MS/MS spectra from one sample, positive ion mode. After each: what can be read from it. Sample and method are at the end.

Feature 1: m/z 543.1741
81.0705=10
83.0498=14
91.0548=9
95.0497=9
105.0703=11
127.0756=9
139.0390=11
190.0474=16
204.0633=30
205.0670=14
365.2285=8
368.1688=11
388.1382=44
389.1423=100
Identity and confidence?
Low-mass fragments fit 139.0390 C7H7O3+, 127.0756 C7H11O2+, 105.0703 C8H9+, 95.0497 C6H7O+, 91.0548 C7H7+, 83.0498 C5H7O+, 81.0705 C6H9+. No formula scored well. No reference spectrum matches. Retention time: 11.4 min.

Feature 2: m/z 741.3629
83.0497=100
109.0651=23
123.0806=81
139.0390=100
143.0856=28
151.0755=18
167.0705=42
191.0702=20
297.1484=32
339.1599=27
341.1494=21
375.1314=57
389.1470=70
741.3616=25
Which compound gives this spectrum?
Low-mass fragments fit 167.0705 C9H11O3+, 151.0755 C9H11O2+, 143.0856 C11H11+, 139.0390 C7H7O3+, 123.0806 C8H11O+, 109.0651 C7H9O+, 83.0497 C5H7O+. No formula scored well. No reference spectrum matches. Retention time: 11.5 min.

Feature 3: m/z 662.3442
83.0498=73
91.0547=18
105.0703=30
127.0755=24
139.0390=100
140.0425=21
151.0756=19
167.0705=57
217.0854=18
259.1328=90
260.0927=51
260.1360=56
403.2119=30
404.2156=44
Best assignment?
Low-mass fragments fit 167.0705 C9H11O3+, 151.0756 C9H11O2+, 139.0390 C7H7O3+, 127.0755 C7H11O2+, 105.0703 C8H9+, 91.0547 C7H7+. Commonly read as 91.0547 (benzyl or tropylium), though other structures fit. No formula scored well. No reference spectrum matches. Retention time: 10.9 min.

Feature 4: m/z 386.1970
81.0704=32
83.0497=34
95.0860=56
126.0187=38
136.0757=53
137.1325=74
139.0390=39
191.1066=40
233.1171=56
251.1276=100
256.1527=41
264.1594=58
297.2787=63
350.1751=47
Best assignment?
Best ion formula, uncertain: C22H28NO5+. This ion alone may not settle the call. (p = 0.65). Retention time: 11.0 min.
Peak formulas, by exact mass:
  350.1751 C22H24NO3+ (2 H2O lost)
  264.1594 C15H22NO3+ (C7H6O2 lost)
  251.1276 C14H19O4+ (C8H9NO lost)
  233.1171 C14H17O3+ (C8H11NO2 lost)
  191.1066 C12H15O2+ (C10H13NO3 lost)
  139.0390 C7H7O3+
  137.1325 C10H17+
  136.0757 C8H10NO+
  126.0187 C5H4NO3+
  95.0860 C7H11+
  83.0497 C5H7O+
  81.0704 C6H9+

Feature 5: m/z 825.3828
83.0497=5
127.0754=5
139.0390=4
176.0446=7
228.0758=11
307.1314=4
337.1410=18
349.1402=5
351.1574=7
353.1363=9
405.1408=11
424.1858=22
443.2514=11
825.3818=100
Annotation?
Low-mass fragments fit 139.0390 C7H7O3+, 127.0754 C7H11O2+, 83.0497 C5H7O+. No formula scored well. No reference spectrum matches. Retention time: 11.2 min.

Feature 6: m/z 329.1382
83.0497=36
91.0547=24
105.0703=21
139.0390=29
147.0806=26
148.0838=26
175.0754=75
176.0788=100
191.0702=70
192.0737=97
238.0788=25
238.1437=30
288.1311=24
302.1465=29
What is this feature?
Likely formula C19H20O5 ([M+H]+, ion C19H21O5+). (p = 0.76). Retention time: 11.2 min.
Peak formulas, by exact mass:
  238.0788 C19H10+•
  191.0702 C11H11O3+ (C8H10O2 lost)
  175.0754 C11H11O2+ (C8H10O3 lost)
  147.0806 C10H11O+ (C9H10O4 lost)
  139.0390 C7H7O3+ (C12H14O2 lost)
  105.0703 C8H9+
  91.0547 C7H7+
  83.0497 C5H7O+

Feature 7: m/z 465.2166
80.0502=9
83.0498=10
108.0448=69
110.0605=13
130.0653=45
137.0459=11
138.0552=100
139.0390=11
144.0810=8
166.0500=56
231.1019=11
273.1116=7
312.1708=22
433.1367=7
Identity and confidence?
Low-mass fragments fit 144.0810 C10H10N+, 139.0390 C7H7O3+, 138.0552 C7H8NO2+, 137.0459 C5H5N4O+, 130.0653 C9H8N+, 110.0605 C6H8NO+, 108.0448 C6H6NO+. Commonly read as 130.0653 (indole methylene), though other structures fit. Tentative formulas, best first: C22H33N4O5S+ (score 0.28, explains 86%). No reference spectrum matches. Retention time: 10.8 min.

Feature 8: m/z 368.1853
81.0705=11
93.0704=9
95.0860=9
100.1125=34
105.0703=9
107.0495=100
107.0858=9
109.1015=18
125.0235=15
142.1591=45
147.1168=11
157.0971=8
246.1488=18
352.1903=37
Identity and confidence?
Likely formula C22H25NO4 ([M+H]+, ion C22H26NO4+). (p = 0.85). Retention time: 11.0 min.
Peak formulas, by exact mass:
  246.1488 C15H20NO2+ (C7H6O2 lost)
  147.1168 C11H15+
  125.0235 C6H5O3+
  109.1015 C8H13+
  107.0858 C8H11+
  107.0495 C7H7O+
  105.0703 C8H9+
  100.1125 C6H14N+
  95.0860 C7H11+
  93.0704 C7H9+
  81.0705 C6H9+

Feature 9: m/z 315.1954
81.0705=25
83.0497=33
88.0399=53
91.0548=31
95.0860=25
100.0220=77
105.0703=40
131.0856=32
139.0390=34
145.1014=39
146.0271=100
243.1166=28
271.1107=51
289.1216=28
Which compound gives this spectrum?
Low-mass fragments fit 145.1014 C11H13+, 139.0390 C7H7O3+, 131.0856 C10H11+, 105.0703 C8H9+, 95.0860 C7H11+, 91.0548 C7H7+, 88.0399 C3H6NO2+, 83.0497 C5H7O+. Commonly read as 91.0548 (benzyl or tropylium), though other structures fit. No formula scored well. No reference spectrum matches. Retention time: 11.3 min.

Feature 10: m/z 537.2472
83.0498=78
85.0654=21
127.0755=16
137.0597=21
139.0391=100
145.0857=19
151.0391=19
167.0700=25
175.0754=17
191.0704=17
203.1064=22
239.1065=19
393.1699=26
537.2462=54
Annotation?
Best ion formula, uncertain: C31H37O8+. This scan alone may not settle the call. (p = 0.76). Retention time: 11.1 min.
Peak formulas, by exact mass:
  537.2462 precursor
  393.1699 C24H25O5+ (C7H12O3 lost)
  239.1065 C16H15O2+
  203.1064 C13H15O2+
  191.0704 C11H11O3+
  175.0754 C11H11O2+
  167.0700 C9H11O3+
  151.0391 C8H7O3+
  145.0857 C7H13O3+
  139.0391 C7H7O3+
  137.0597 C8H9O2+
  127.0755 C7H11O2+
  85.0654 C5H9O+
  83.0498 C5H7O+

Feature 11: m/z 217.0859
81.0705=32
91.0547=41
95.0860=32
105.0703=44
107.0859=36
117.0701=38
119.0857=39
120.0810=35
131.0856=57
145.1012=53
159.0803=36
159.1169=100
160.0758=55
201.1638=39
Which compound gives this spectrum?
Neutral losses: C3H2O3 to 131.0856. Low-mass fragments fit 159.0803 C11H11O+, 145.1012 C11H13+, 131.0856 C10H11+, 119.0857 C9H11+, 117.0701 C9H9+, 107.0859 C8H11+, 105.0703 C8H9+, 95.0860 C7H11+, 91.0547 C7H7+, 81.0705 C6H9+. Commonly read as 91.0547 (benzyl or tropylium), though other structures fit. No formula scored well. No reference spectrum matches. Retention time: 11.3 min.

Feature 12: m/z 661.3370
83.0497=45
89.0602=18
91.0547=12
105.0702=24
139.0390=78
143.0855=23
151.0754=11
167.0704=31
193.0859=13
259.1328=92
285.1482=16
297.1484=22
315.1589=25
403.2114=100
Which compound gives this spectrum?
Tentative formulas, best first: C39H49O9+ (score 0.68, explains 97%). Top candidate: [M+H]+ of C39H48O9. Under C39H49O9+: fragment formulas: 403.2114 C23H31O6+, 315.1589 C19H23O4+, 297.1484 C19H21O3+, 285.1482 C18H21O3+, 259.1328 C16H19O3+, 193.0859 C11H13O3+, 167.0704 C9H11O3+, 151.0754 C9H11O2+, 143.0855 C11H11+, 139.0390 C7H7O3+, 105.0702 C8H9+, 91.0547 C7H7+, 83.0497 C5H7O+. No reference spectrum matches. Retention time: 10.8 min.

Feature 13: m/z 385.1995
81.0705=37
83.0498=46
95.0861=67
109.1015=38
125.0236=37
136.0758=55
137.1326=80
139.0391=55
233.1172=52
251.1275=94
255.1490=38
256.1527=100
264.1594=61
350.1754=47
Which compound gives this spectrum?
Best ion formula, uncertain: C23H29O5+. This scan alone may not settle the call. (p = 0.71). Retention time: 11.0 min.
Peak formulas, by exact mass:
  251.1275 C14H19O4+ (C9H10O lost)
  233.1172 C14H17O3+ (C9H12O2 lost)
  139.0391 C7H7O3+
  137.1326 C10H17+
  125.0236 C6H5O3+
  109.1015 C8H13+
  95.0861 C7H11+
  83.0498 C5H7O+
  81.0705 C6H9+

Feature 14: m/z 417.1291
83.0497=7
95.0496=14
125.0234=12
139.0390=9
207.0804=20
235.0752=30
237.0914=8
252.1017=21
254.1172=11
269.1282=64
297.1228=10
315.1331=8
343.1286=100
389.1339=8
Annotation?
Tentatively N,N'-diformyldityrosine, O=CNC(Cc1ccc(O)c(-c2cc(CC(NC=O)C(=O)O)ccc2O)c1)C(=O)O (C20H20N2O8, [M+H]+). Class: Carboxylic acids and derivatives. (p = 0.58). Retention time: 11.5 min.
Peak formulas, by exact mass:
  389.1339 C19H21N2O7+ (CO lost)
  343.1286 C18H19N2O5+ (C2H2O3 lost)
  269.1282 C16H17N2O2+ (C4H4O6 lost)
  254.1172 C16H16NO2+ (C4H5NO6 lost)
  252.1017 C16H14NO2+ (C4H7NO6 lost)
  237.0914 C16H13O2+ (C4H8N2O6 lost)
  235.0752 C16H11O2+ (C4H10N2O6 lost)
  207.0804 C15H11O+
  139.0390 C7H7O3+
  125.0234 C6H5O3+
  95.0496 C6H7O+
  83.0497 C5H7O+
Ranked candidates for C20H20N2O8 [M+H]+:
  N,N'-diformyldityrosine, O=CNC(Cc1ccc(O)c(-c2cc(CC(NC=O)C(=O)O)ccc2O)c1)C(=O)O (58%)
  none of these (42%)

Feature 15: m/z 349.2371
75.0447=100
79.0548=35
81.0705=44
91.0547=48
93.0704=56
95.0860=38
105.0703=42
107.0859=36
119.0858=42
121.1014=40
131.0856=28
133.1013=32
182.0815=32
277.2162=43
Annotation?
Low-mass fragments fit 133.1013 C10H13+, 131.0856 C10H11+, 121.1014 C9H13+, 119.0858 C9H11+, 107.0859 C8H11+, 105.0703 C8H9+, 95.0860 C7H11+, 93.0704 C7H9+, 91.0547 C7H7+, 81.0705 C6H9+. Commonly read as 91.0547 (benzyl or tropylium), though other structures fit. No formula scored well. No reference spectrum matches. Retention time: 11.0 min.

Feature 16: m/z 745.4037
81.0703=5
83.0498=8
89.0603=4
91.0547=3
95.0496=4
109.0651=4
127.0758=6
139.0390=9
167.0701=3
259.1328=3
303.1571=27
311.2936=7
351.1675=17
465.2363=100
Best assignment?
Low-mass fragments fit 139.0390 C7H7O3+, 127.0758 C7H11O2+. No formula scored well. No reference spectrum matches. Retention time: 11.4 min.

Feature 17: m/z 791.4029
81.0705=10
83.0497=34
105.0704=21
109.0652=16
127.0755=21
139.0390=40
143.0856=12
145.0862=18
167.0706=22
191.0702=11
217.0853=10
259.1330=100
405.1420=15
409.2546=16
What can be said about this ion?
Low-mass fragments fit 167.0706 C9H11O3+, 145.0862 C7H13O3+, 143.0856 C11H11+, 139.0390 C7H7O3+, 127.0755 C7H11O2+, 109.0652 C7H9O+, 105.0704 C8H9+, 83.0497 C5H7O+, 81.0705 C6H9+. No formula scored well. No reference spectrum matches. Retention time: 11.3 min.

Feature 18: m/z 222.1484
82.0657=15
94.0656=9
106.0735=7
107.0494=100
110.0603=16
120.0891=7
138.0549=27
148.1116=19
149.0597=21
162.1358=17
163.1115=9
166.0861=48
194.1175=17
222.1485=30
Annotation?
Best ion formula, uncertain: C13H20NO2+. (p = 0.79). Retention time: 11.1 min.
Peak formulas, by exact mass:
  222.1485 precursor
  194.1175 C11H16NO2+ (C2H4 lost)
  166.0861 C9H12NO2+ (C4H8 lost)
  163.1115 C11H15O+ (C2H5NO lost)
  149.0597 C9H9O2+ (C4H11N lost)
  148.1116 C10H14N+ (C3H6O2 lost)
  138.0549 C7H8NO2+ (C6H12 lost)
  110.0603 C6H8NO+ (C7H12O lost)
  107.0494 C7H7O+ (C6H13NO lost)
  94.0656 C6H8N+ (C7H12O2 lost)
  82.0657 C5H8N+ (C8H12O2 lost)

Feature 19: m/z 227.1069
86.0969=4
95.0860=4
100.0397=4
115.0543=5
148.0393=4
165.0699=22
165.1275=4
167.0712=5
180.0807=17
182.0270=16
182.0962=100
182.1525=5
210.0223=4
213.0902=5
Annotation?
Best ion formula, uncertain: C15H15O2+. This spectrum alone may not be enough to confirm it. Much of the strong signal is not assigned to this ion. Retention time: 10.9 min.

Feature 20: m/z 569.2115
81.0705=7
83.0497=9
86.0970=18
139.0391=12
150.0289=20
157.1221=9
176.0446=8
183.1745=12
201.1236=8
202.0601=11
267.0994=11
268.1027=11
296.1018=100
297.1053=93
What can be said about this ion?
Low-mass fragments fit 157.1221 C9H17O2+, 139.0391 C7H7O3+, 86.0970 C5H12N+, 83.0497 C5H7O+. Commonly read as 86.0970 (leucine or isoleucine immonium), though other structures fit. No formula scored well. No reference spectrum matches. Retention time: 11.2 min.

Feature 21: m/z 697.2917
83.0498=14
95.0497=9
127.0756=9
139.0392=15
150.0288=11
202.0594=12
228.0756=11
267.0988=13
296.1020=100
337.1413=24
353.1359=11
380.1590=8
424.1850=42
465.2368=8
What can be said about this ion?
Low-mass fragments fit 139.0392 C7H7O3+, 127.0756 C7H11O2+, 95.0497 C6H7O+. No formula scored well. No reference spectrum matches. Retention time: 11.3 min.

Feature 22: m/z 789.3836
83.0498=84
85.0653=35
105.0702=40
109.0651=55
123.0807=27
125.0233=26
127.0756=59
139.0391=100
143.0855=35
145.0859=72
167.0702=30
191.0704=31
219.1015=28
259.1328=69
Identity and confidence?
Low-mass fragments fit 145.0859 C7H13O3+, 143.0855 C11H11+, 139.0391 C7H7O3+, 127.0756 C7H11O2+, 125.0233 C6H5O3+, 123.0807 C8H11O+, 109.0651 C7H9O+, 105.0702 C8H9+, 85.0653 C5H9O+. No formula scored well. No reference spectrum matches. Retention time: 11.2 min.

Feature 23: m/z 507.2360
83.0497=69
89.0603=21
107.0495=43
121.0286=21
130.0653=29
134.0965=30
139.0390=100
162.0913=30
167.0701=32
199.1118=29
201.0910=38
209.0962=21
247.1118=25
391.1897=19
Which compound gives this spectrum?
Low-mass fragments fit 162.0913 C10H12NO+, 139.0390 C7H7O3+, 134.0965 C9H12N+, 130.0653 C9H8N+, 107.0495 C7H7O+, 89.0603 C4H9O2+, 83.0497 C5H7O+. Commonly read as 130.0653 (indole methylene), 89.0603 (polyethylene glycol unit), though other structures fit. No formula scored well. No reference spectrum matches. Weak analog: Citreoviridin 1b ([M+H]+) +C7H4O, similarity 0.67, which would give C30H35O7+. Retention time: 11.3 min.

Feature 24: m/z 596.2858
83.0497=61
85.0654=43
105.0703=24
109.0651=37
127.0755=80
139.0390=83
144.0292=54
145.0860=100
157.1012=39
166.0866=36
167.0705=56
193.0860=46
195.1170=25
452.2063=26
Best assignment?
Tentative formulas, best first: C33H42NO9+ (score 0.68, explains 96%). Under C33H42NO9+: assigned ions: 452.2063 C26H30NO6+, 195.1170 C15H15+, 193.0860 C11H13O3+, 167.0705 C9H11O3+, 166.0866 C9H12NO2+, 157.1012 C12H13+, 145.0860 C7H13O3+, 144.0292 C5H6NO4+, 139.0390 C7H7O3+, 127.0755 C7H11O2+, 109.0651 C7H9O+, 105.0703 C8H9+, 85.0654 C5H9O+, 83.0497 C5H7O+. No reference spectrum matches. Retention time: 10.9 min.

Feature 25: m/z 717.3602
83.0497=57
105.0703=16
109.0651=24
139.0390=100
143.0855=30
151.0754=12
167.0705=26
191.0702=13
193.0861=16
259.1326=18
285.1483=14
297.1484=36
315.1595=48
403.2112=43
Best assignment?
Low-mass fragments fit 167.0705 C9H11O3+, 143.0855 C11H11+, 139.0390 C7H7O3+, 109.0651 C7H9O+, 105.0703 C8H9+, 83.0497 C5H7O+. Tentative formulas, best first: C35H58O13P+ (score 0.19, explains 100%); C40H54NaO10+ (score 0.14, explains 100%). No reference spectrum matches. Retention time: 10.9 min.

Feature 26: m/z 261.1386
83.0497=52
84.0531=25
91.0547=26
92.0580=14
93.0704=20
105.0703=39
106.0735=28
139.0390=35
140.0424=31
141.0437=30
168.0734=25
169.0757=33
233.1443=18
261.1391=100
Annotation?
Neutral losses: CO to 233.1443. Low-mass fragments fit 105.0703 C8H9+, 93.0704 C7H9+, 91.0547 C7H7+, 83.0497 C5H7O+. Commonly read as 91.0547 (benzyl or tropylium), though other structures fit. No formula scored well. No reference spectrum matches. Retention time: 10.9 min.

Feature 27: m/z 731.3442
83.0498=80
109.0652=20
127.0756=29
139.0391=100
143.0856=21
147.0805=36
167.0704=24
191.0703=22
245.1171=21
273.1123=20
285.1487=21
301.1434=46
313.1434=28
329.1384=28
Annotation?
Low-mass fragments fit 143.0856 C11H11+, 139.0391 C7H7O3+, 127.0756 C7H11O2+, 109.0652 C7H9O+. No formula scored well. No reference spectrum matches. Retention time: 11.3 min.

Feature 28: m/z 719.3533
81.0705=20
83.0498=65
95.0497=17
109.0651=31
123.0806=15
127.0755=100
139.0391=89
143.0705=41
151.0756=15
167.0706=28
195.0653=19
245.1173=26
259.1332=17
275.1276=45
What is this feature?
Low-mass fragments fit 167.0706 C9H11O3+, 151.0756 C9H11O2+, 143.0705 C7H11O3+, 139.0391 C7H7O3+, 127.0755 C7H11O2+, 123.0806 C8H11O+, 109.0651 C7H9O+, 95.0497 C6H7O+, 83.0498 C5H7O+. Tentative formulas, best first: C40H51N2O10+ (score 0.16, explains 96%). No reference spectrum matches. Retention time: 11.1 min.

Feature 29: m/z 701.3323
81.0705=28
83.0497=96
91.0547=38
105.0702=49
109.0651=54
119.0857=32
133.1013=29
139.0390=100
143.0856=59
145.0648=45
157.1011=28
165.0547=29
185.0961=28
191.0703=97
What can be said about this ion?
Tentative formulas, best first: C41H49O10+ (score 0.69, explains 92%). Top candidate: [M+H]+ of C41H48O10. Under C41H49O10+: fragment formulas: 191.0703 C11H11O3+, 185.0961 C13H13O+, 165.0547 C9H9O3+, 157.1011 C12H13+, 145.0648 C10H9O+, 143.0856 C11H11+, 139.0390 C7H7O3+, 133.1013 C10H13+, 119.0857 C9H11+, 109.0651 C7H9O+, 105.0702 C8H9+, 91.0547 C7H7+, 83.0497 C5H7O+, 81.0705 C6H9+. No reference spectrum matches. Retention time: 11.2 min.

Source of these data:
Study organism: Streptomyces
MS platform: Q Exactive
Study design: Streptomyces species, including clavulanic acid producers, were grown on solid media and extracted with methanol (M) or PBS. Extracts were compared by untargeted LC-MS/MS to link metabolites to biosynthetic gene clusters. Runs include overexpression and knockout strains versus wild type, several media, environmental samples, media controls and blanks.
Genotype: wild type
Extract: methanol
Data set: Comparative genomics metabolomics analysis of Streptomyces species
